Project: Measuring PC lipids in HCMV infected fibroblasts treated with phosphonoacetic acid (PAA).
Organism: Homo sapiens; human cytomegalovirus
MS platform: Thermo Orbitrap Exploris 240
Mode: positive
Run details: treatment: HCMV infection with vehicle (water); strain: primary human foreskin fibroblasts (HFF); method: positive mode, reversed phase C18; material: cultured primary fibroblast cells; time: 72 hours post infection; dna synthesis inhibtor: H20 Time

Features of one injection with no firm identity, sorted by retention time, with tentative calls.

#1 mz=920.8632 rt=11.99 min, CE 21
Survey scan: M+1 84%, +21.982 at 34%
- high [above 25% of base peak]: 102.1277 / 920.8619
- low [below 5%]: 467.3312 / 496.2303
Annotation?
Tentative composition C58H114NO6+. (p = 0.62)

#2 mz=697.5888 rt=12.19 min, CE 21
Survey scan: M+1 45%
- high [above 25% of base peak]: 697.5891 [precursor]
- mid [5-25%]: 329.2452 [C20H34NaO2+]
- low [below 5%]: 200.8428 / 295.1034 / 311.2934 [C20H39O2+] / 381.3603 / 445.4256 / 577.5211
What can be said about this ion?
Likely the lipid CE 20:3 (C47H78O2, [M+Na]+). Another ion of the same compound would help confirm this. (p = 0.88)

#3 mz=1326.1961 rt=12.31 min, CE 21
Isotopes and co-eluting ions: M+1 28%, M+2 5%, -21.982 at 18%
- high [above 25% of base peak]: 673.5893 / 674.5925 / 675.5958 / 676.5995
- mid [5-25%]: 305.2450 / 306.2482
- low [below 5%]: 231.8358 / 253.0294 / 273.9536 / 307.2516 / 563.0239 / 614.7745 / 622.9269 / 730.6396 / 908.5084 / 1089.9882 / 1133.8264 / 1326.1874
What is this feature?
Tentative composition C90H156NaO4+. The selected precursor is its M+2 isotope peak.

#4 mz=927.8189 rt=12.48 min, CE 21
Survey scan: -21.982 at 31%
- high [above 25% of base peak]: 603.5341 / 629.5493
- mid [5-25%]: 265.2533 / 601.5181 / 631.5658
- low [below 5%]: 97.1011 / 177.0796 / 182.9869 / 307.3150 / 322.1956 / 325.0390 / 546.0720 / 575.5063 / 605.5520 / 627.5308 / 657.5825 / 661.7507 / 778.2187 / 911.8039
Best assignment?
Tentative composition C59H108NO6+.

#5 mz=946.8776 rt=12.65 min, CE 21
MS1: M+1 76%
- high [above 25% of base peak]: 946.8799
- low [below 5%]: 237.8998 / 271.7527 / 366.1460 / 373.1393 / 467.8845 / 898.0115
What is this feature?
Tentative composition C60H116NO6+. A better scan would help confirm this.

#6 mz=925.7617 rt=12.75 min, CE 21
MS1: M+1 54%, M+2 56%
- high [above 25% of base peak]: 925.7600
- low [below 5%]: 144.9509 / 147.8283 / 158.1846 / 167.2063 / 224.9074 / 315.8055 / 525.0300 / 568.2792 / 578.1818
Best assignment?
Ion formula C57H106KO6+; adduct and structure open. Another ion of the same compound would help confirm this.

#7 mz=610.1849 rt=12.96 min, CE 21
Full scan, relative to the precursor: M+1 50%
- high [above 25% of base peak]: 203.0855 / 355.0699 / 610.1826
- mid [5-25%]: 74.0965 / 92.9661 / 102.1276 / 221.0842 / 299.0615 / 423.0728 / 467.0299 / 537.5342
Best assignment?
No confident formula. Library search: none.

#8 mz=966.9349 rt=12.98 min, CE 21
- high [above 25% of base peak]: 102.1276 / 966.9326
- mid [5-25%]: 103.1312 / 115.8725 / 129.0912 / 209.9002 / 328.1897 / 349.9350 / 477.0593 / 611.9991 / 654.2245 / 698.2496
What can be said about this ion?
No confident formula. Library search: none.

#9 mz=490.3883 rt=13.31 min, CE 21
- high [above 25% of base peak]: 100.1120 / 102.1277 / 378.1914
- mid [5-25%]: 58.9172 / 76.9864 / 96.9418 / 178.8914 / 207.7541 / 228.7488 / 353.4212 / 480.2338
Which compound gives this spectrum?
No confident formula. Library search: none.

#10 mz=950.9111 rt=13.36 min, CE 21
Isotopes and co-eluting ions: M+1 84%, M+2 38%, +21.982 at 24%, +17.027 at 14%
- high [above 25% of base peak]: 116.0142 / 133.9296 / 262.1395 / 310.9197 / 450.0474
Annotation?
Tentative composition C60H120NO6+.

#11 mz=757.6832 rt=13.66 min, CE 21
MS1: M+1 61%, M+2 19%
- high [above 25% of base peak]: 757.6831 [precursor]
- mid [5-25%]: 389.3391 [C24H46NaO2+]
- low [below 5%]: 221.0845 / 281.0517 / 299.0618 / 341.0180 / 355.0697 / 359.0283 / 369.3512 [C27H45+] / 415.0364 / 429.0890 / 503.1052
Annotation?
Tentatively the lipid CE 24:1 (C51H90O2, [M+Na]+). Another ion of the same compound would help confirm this. (p = 0.52)

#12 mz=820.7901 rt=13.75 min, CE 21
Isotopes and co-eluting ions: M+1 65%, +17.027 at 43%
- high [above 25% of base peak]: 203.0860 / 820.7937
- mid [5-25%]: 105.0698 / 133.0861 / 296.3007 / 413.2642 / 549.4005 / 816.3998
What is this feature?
No confident formula. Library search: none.

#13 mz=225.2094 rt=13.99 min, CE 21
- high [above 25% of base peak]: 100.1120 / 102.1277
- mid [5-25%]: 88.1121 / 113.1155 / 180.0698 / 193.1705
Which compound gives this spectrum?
No confident formula. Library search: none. The spectrum may be mixed.

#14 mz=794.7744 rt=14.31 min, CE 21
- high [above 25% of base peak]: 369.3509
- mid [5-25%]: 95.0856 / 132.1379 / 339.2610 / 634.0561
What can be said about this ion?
No confident formula. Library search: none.

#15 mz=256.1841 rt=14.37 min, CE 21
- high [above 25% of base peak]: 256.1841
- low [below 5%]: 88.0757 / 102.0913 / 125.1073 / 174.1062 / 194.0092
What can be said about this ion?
No confident formula. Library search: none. The spectrum may be mixed.
